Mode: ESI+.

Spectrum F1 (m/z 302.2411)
# strong [25-100%]
243.172 [C12H23N2O3+ loss of C3H9N]
# weak [0-25%]
112.114	138.093	140.108	156.104 [C8H14NO2+ loss of C7H18N2O]	184.098	197.167 [C11H21N2O+ loss of C4H11NO2]	199.146 [C10H19N2O2+ loss of C5H13NO]	215.177 [C11H23N2O2+ loss of C4H9NO]	244.175
Tentative composition C15H32N3O3+. Retention time: 13 s.

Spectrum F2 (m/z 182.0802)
# strong [25-100%]
91.055 [C7H7+ benzyl/tropylium]	95.051 [C6H7O+ (piece *c1ccc(O)cc1)]	119.051 [C8H7O+ loss of CH5NO2]	123.045 [C7H7O2+ loss of C2H5NO]	136.077 [C8H10NO+ tyrosine immonium]
# weak [0-25%]
97.970	107.051 [C7H7O+ hydroxybenzyl]	120.053	137.081	138.056 [C7H8NO2+ loss of C2H4O]
Likely Tyrosine, NC(Cc1ccc(O)cc1)C(=O)O (C9H11NO3, [M+H]+). Retention time: 19 s.
Ranked candidates for C9H11NO3 [M+H]+: Tyrosine, NC(Cc1ccc(O)cc1)C(=O)O: 0.89 | not listed: 0.11

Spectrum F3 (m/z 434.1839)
# strong [25-100%]
169.098 [C8H13N2O2+]	201.071	434.190 [precursor]
# weak [0-25%]
84.083 [C5H10N+]	127.089 [C6H11N2O+]	159.061 [C6H11N2OS+]	257.199	272.144	323.159	392.179 [C15H30N5O3S2+ loss of C2H2O]
Tentative composition C17H32N5O4S2+. A better scan would help confirm this. Retention time: 25 s.

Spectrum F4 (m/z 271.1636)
# strong [25-100%]
271.167 [precursor]
# weak [0-25%]
94.067 [C6H8N+ loss of C7H15NO4]	98.097 [C6H12N+ loss of C7H11NO4]	126.096	131.003	136.077 [C8H10NO+ loss of C5H13NO3]	144.102 [C7H14NO2+ loss of C6H9NO2]	154.087 [C8H12NO2+ loss of C5H11NO2]	171.114 [C8H15N2O2+ loss of C5H8O2]	253.161
Tentative composition C13H23N2O4+. A better scan would help confirm this. Retention time: 125 s.

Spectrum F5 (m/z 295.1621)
# strong [25-100%]
195.114 [C10H15N2O2+ loss of C5H8O2]
# weak [0-25%]
83.050 [C5H7O+]	95.062 [C5H7N2+]	97.078	101.062 [C5H9O2+ loss of C10H14N2O2]	121.078 [C7H9N2+ loss of C8H14O4]	133.078 [C8H9N2+ loss of C7H14O4]	149.110	177.104 [C10H13N2O+ loss of C5H10O3]	196.120
Tentative composition C15H23N2O4+. Retention time: 142 s.

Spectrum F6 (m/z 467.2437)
# strong [25-100%]
84.084	191.120 [C11H15N2O+]	296.163 [C14H22N3O4+ loss of C8H13NO3]	318.219 [C18H28N3O2+ loss of C4H7NO5]	362.208	363.213	380.222 [C19H30N3O5+ loss of C3H5NO2]	423.264 [C21H35N4O5+ loss of CO2]	425.240 [C20H33N4O6+ loss of C2H2O]
# weak [0-25%]
426.246
Tentative composition C22H35N4O7+. Retention time: 152 s.
Ranked candidates for C22H34N4O7 [M+H]+: CC(=O)NC(CCCCN=c1ccn(CCCCC(NC(C)=O)C(=O)O)c(C)c1O)C(=O)O: 0.23 | not listed: 0.77

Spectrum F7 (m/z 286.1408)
# strong [25-100%]
186.093 [C12H12NO+ loss of C5H8O2]
# weak [0-25%]
84.082 [C5H10N+]	101.062 [C5H9O2+ loss of C12H11NO]	118.068 [C8H8N+ loss of C9H12O3]	129.068	146.063 [C9H8NO+ loss of C8H12O2]	156.083 [C11H10N+ loss of C6H10O3]	170.096 [C12H12N+ loss of C5H8O3]	187.096	252.940
Tentative composition C17H20NO3+. Retention time: 152 s.

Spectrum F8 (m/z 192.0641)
# strong [25-100%]
128.051 [C9H6N+ loss of CH2O2 + H2O]	146.061 [C9H8NO+ loss of CH2O2]
# weak [0-25%]
105.048	118.066 [C8H8N+ loss of C2H2O3]	129.055	132.047 [C8H6NO+ (piece *C1C(O)=Nc2ccccc21)]	134.061 [C8H8NO+ (piece *C1C(O)=Nc2ccccc21)]	135.046 [C8H7O2+ loss of C2H3NO]	147.065	150.015
Likely (2-oxo-2,3-dihydro-1H-indol-3-yl)acetic acid, O=C(O)CC1C(O)=Nc2ccccc21 (C10H9NO3, [M+H]+). Class: Indoles and derivatives. Retention time: 152 s.
Ranked candidates for C10H9NO3 [M+H]+: (2-oxo-2,3-dihydro-1H-indol-3-yl)acetic acid, O=C(O)CC1C(O)=Nc2ccccc21: 0.86 | not listed: 0.14

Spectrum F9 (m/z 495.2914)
# strong [25-100%]
466.271 [C27H36N3O4+ loss of CH3N]	495.296 [precursor]
# weak [0-25%]
112.113 [C7H14N+]	155.119 [C8H15N2O+]	225.091	350.174 [C22H24NO3+ loss of C6H15N3O]	421.213 [C25H29N2O4+ loss of C3H10N2]	452.255 [C26H34N3O4+ loss of C2H5N]	467.275	478.272 [C28H36N3O4+ loss of NH3]
Ion C28H39N4O4+, likely [M+H]+ of C28H38N4O4; structure open. Class: Macrolactams. Retention time: 170 s.
Ranked candidates for C28H38N4O4 [M+H]+: O=C1CC2NCCCNCCCCN(CCCN1)C(=O)CCc1ccc(O)c(c1)Oc1ccc2cc1 (in silico): 0.17 | not listed: 0.83

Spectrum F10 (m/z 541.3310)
# strong [25-100%]
191.072 [C11H11O3+]	377.257 [C20H33N4O3+ loss of C10H12O2]
# weak [0-25%]
112.114 [C7H14N+]	129.141 [C7H17N2+]	151.076 [C9H11O2+]	206.120 [C12H16NO2+]	248.130 [C14H18NO3+]	319.203	362.246 [C20H32N3O3+ loss of C10H13NO2]	378.262
Ion C30H45N4O5+, likely [M+H]+ of C30H44N4O5; structure open. Retention time: 173 s.

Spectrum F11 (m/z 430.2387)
# strong [25-100%]
159.066 [C7H11O4+ (piece *CCOC(=O)CCC(=O)OC)]	216.125 [C10H18NO4+]
# weak [0-25%]
99.047 [C5H7O2+]	102.094	115.041 [C5H7O3+ (piece *C(=O)CCC(=O)OC)]	123.119 [C9H15+]	176.094 [C7H14NO4+]	217.128	242.141 [C12H20NO4+ loss of C9H16O4]	430.238
Likely COC(=O)CCC(=O)OCCN1C(C)(C)CC(OC(=O)CCC(=O)OC)CC1(C)C (C21H35NO8, [M+H]+). Class: Carboxylic acids and derivatives. Retention time: 205 s.
Ranked candidates for C21H35NO8 [M+H]+: COC(=O)CCC(=O)OCCN1C(C)(C)CC(OC(=O)CCC(=O)OC)CC1(C)C: 0.78 | not listed: 0.22

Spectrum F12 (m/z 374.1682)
# strong [25-100%]
170.061 [C11H8NO+]	171.066
# weak [0-25%]
84.083 [C5H10N+]	131.004	146.064	215.087 [C17H11+ loss of C2H13N3O5]	243.090	247.935	297.996	355.952
Tentative composition C19H24N3O5+. Retention time: 211 s.

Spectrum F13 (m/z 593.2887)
# strong [25-100%]
164.072 [C9H10NO2+]	311.141	312.147 [C15H22NO6+]	313.154	452.218 [C25H30N3O5+ loss of C7H11NO2]
# weak [0-25%]
140.072 [C7H10NO2+]	166.087 [C9H12NO2+]	287.140	453.221	593.295
Ion C32H41N4O7+, likely [M+H]+ of C32H40N4O7; structure open. Retention time: 215 s.

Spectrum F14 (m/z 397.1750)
# strong [25-100%]
234.150 [C14H20NO2+ loss of C5H9NO3S]
# weak [0-25%]
148.077 [C9H10NO+]	176.108 [C11H14NO+]	190.124	192.104	192.140 [C12H18NO+]	201.116	216.139 [C14H18NO+ loss of C5H11NO4S]	217.141	235.153
Tentative composition C19H29N2O5S+. A better scan would help confirm this. Retention time: 217 s.

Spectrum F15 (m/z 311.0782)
# strong [25-100%]
108.046 [C6H6NO+]	156.013 [C6H6NO2S+ (piece *S(=O)(=O)c1ccc(N)cc1)]	156.078 [C6H10N3O2+ (piece *Nc1cc(OC)nc(OC)n1)]
# weak [0-25%]
92.051 [C6H6N+ (piece *c1ccc(N)cc1)]	154.063 [C6H8N3O2+ (piece *Nc1cc(OC)nc(OC)n1)]	155.070	173.060	218.024	245.105 [C12H13N4O2+ loss of H2O2S]	311.082 [precursor]
Likely Sulfadimethoxine, COc1cc(NS(=O)(=O)c2ccc(N)cc2)nc(OC)n1 (C12H14N4O4S, [M+H]+). Class: Benzene and substituted derivatives. Retention time: 232 s.
Ranked candidates for C12H14N4O4S [M+H]+: Sulfadimethoxine, COc1cc(NS(=O)(=O)c2ccc(N)cc2)nc(OC)n1: 0.79 | sulphamoprine, COc1cc(OC)nc(NS(=O)(=O)c2ccc(N)cc2)n1: 0.09 | Sulfadoxine, COc1ncnc(NS(=O)(=O)c2ccc(N)cc2)c1OC: 0.05 | not listed: 0.07

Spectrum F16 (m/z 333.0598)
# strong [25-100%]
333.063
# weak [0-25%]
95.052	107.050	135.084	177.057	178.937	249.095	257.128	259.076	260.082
Composition C12H14N4NaO4S+; not identified further. This ion alone may not settle the call. Retention time: 232 s.

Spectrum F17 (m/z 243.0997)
# strong [25-100%]
105.071 [C8H9+ loss of C7H6O3]	107.050 [C7H7O+ hydroxybenzyl]	123.045 [C7H7O2+ loss of C8H8O]	133.066 [C9H9O+ loss of C6H6O2]
# weak [0-25%]
95.051 [C6H7O+ (piece *c1ccc(O)cc1)]	103.055 [C8H7+ loss of C7H8O3]	124.052	131.002	134.070	157.025
Likely Equol, Oc1ccc(C2COc3cc(O)ccc3C2)cc1 (C15H14O3, [M+H]+). Class: Isoflavonoids. Retention time: 261 s.
Ranked candidates for C15H14O3 [M+H]+: Equol, Oc1ccc(C2COc3cc(O)ccc3C2)cc1: 0.87 | not listed: 0.13

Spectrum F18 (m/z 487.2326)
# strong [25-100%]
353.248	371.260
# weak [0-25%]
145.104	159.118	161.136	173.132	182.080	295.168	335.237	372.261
Tentative composition C24H39O8S+. This ion alone may not settle the call. Retention time: 266 s.

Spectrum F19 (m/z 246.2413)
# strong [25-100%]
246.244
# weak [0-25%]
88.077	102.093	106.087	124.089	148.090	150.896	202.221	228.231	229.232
Composition C14H32NO2+; not identified further. Retention time: 271 s.

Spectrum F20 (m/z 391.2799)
# strong [25-100%]
147.118 [C11H15+]	159.118 [C12H15+]	161.134 [C12H17+]	355.264 [C24H35O2+ loss of 2 H2O]
# weak [0-25%]
135.118 [C10H15+]	145.104 [C11H13+]	173.134 [C13H17+]	213.165 [C16H21+ loss of C8H18O4]	337.254 [C24H33O+ loss of 3 H2O]	356.267
Ion C24H39O4+, likely [M+H]+ of C24H38O4; structure open. Retention time: 287 s.
Ranked candidates: CC(CCC(=O)O)C1CCC2C3CC(=O)C4CC(O)CCC4(C)C3CCC12C as [M+H]+: 0.16 | 3beta,7beta-Dihydroxychol-5-en-24-oic Acid, CC(CCC(=O)O)C1CCC2C3C(O)C=C4CC(O)CCC4(C)C3CCC12C as [M+H]+: 0.06 | Muricholic acid, CC(CCC(=O)O)C1CCC2C3C(O)C(O)C4CC(O)CCC4(C)C3CCC12C as [M+H-H2O]+: 0.04 | 12alpha-hydroxy-3-oxo-5beta-cholan-24-oate, CC(CCC(=O)O)C1CCC2C3CCC4CC(=O)CCC4(C)C3CC(O)C12C as [M+H]+: 0.04 | not listed: 0.70

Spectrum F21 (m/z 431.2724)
# strong [25-100%]
431.277 [precursor]
# weak [0-25%]
95.090	105.069	107.087 [C8H11+]	159.118 [C12H15+]	161.138	175.115 [C12H15O+]	199.152 [C15H19+]	337.254	355.266
Tentative composition C24H40NaO5+. A better scan would help confirm this. Retention time: 287 s.

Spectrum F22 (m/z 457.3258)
# strong [25-100%]
147.118 [C11H15+]	159.119 [C12H15+]	163.150 [C12H19+]	173.135 [C13H17+]	175.150 [C13H19+]	187.149 [C14H19+]	189.165 [C14H21+]	227.182 [C17H23+]	233.155 [C15H21O2+]	439.321 [C29H43O3+ loss of H2O]
Ion C29H45O4+, likely [M+H]+ of C29H44O4; structure open. Retention time: 312 s.
Ranked candidates for C29H44O4 [M+H]+: 30-Norhederagenin, C=C1CCC2(C(=O)O)CCC3(C)C(=CCC4C5(C)CCC(O)C(C)(CO)C5CCC43C)C2C1: 0.17 | not listed: 0.83

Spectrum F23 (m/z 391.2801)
# strong [25-100%]
145.103 [C11H13+]	309.259 [C23H33+ loss of CH6O4]	337.254 [C24H33O+ loss of 3 H2O]	355.264 [C24H35O2+ loss of 2 H2O]
# weak [0-25%]
147.118 [C11H15+]	149.134 [C11H17+]	199.149 [C15H19+ loss of C9H20O4]	201.165 [C15H21+ loss of C9H18O4]	215.180 [C16H23+ loss of C8H16O4]	310.262
Ion C24H39O4+, likely [M+H]+ of C24H38O4; structure open. Retention time: 338 s.
Ranked candidates for C24H38O4 [M+H]+: Apocholic acid, CC(CCC(=O)O)C1CCC2=C3CCC4CC(O)CCC4(C)C3CC(O)C21C: 0.30 | CC(CCC(=O)O)C1CCC2C3CCC4CCCCC4(C)C3C(=O)C(O)C12C: 0.08 | 3beta-Hydroxy-11-oxo-5beta-cholan-24-oic Acid, CC(CCC(=O)O)C1CCC2C3CCC4CC(O)CCC4(C)C3C(=O)CC12C: 0.06 | 3a,7k-chenodeoxy-cholic-acid, CC(CCC(=O)O)C1CCC2C3C(=O)CC4CC(O)CCC4(C)C3CCC12C: 0.04 | not listed: 0.52

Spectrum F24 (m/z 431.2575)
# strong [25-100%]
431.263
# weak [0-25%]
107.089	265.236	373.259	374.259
Ion C20H40NaO8+, likely [M+Na]+ of C20H40O8; structure open. A better scan would help confirm this. Retention time: 348 s.
Ranked candidates for C20H40O8 [M+Na]+: CCCCCCCCOCCOCCOCCOCCOCCOCC(=O)O: 0.37 | not listed: 0.63

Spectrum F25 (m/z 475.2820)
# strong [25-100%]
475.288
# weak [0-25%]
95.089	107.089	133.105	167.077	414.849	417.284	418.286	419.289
Tentative composition C22H44NaO9+. A better scan would help confirm this. Retention time: 350 s.
Ranked candidates for C22H44O9 [M+Na]+: CCCCCCCCOCCOCCOCCOCCOCCOCCOCC(=O)O: 0.29 | not listed: 0.71

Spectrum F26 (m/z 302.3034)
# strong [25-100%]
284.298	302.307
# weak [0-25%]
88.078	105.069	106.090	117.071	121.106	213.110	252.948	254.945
Composition C18H40NO2+; not identified further. A better scan would help confirm this. Retention time: 353 s.

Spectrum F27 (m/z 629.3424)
# strong [25-100%]
629.350 [precursor]
# weak [0-25%]
225.111 [C10H18NaO4+]	226.119	357.153	357.281 [C22H38NaO2+]	409.215 [C18H33O10+]	427.231 [C20H36NaO8+]	428.235	429.236	559.268
Tentative composition C30H54NaO12+. Retention time: 357 s.

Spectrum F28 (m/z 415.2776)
# strong [25-100%]
415.283 [precursor]
# weak [0-25%]
135.118 [C10H15+]	149.133	161.134 [C12H17+]	201.167 [C15H21+]	357.279	358.283	395.225	396.230	413.265
Composition C24H40NaO4+; not identified further. Class: Steroids and steroid derivatives. Retention time: 359 s.

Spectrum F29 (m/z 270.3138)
# strong [25-100%]
186.223 [C12H28N+ loss of C6H12]	270.316 [precursor]
# weak [0-25%]
84.959	85.101 [C6H13+ loss of C12H27N]	102.129 [C6H16N+ loss of C12H24]	114.919	132.935	160.923	184.210	187.227
Tentative composition C18H40N+. A better scan would help confirm this. Retention time: 364 s.

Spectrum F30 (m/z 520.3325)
# strong [25-100%]
184.075 [C5H15NO4P+]
# weak [0-25%]
86.098 [C5H12N+]	104.109 [C5H14NO+]	125.001 [C2H6O4P+]	180.929	185.074	481.324	502.336	520.338
Tentatively the lipid LPC 18:2 (C26H50NO7P, [M+H]+). Retention time: 376 s.

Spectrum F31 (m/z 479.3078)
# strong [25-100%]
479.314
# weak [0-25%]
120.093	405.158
Ion C29H44NaO4+, likely [M+Na]+ of C29H44O4; structure open. This ion alone may not settle the call. Retention time: 380 s.

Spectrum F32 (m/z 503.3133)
# strong [25-100%]
503.320 [precursor]
# weak [0-25%]
136.922	445.314 [C22H46NaO7+ loss of C2H2O2]	446.321	447.317	459.247	465.330	501.292
Tentative composition C24H48NaO9+. Retention time: 395 s.
Ranked candidates for C24H48O9 [M+Na]+: CCCCCCCCCCOCCOCCOCCOCCOCCOCCOCC(=O)O: 0.43 | not listed: 0.57

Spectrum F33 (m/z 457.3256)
# strong [25-100%]
145.102 [C11H13+]	173.135 [C13H17+]	175.148 [C13H19+]	177.165 [C13H21+]	187.150 [C14H19+]	189.164 [C14H21+]	201.165 [C15H21+]	203.181 [C15H23+]	233.156 [C15H21O2+]	247.171 [C16H23O2+]
Ion C29H45O4+, likely [M+H]+ of C29H44O4; structure open. Retention time: 398 s.
Ranked candidates for C29H44O4 [M+H]+: 30-Norhederagenin, C=C1CCC2(C(=O)O)CCC3(C)C(=CCC4C5(C)CCC(O)C(C)(CO)C5CCC43C)C2C1: 0.18 | CC1CCCC2(C(=O)O)CCC3(C)C(=CCC4C5(C)CC(O)C(=O)C(C)(C)C5CCC43C)C12: 0.04 | not listed: 0.78

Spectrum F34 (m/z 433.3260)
# strong [25-100%]
255.212 [C19H27+ loss of C8H18O4]	273.223 [C19H29O+ loss of C8H16O3]
# weak [0-25%]
147.119 [C11H15+]	159.119 [C12H15+]	161.133 [C12H17+]	173.135 [C13H17+]	256.218	274.231	357.287	415.322 [C27H43O3+ loss of H2O]
Tentatively Barbourgenin, CC1C2C(CC3C4CCC5CC(O)CCC5(C)C4CCC32C)OC12CCC(CO)CO2 or a related isomer (C27H44O4, [M+H]+). Retention time: 422 s.

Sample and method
Organism: Mus musculus
Acquired on: maXis
Preparation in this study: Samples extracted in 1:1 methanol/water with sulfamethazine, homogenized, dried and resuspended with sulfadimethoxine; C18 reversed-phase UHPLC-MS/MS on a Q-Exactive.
Study design: Tyrosine hydroxylase (TH)-expressing gut-associated neurons in mice were chemogenetically activated with an excitatory DREADD and C21, compared with control virus mice. Fecal samples were collected before and during treatment, and cecal contents at the end, for untargeted metabolomics.
Treatment: activating DREADD virus with C21
Time: day 5 of C21
Material: feces
Genotype: TH-Cre
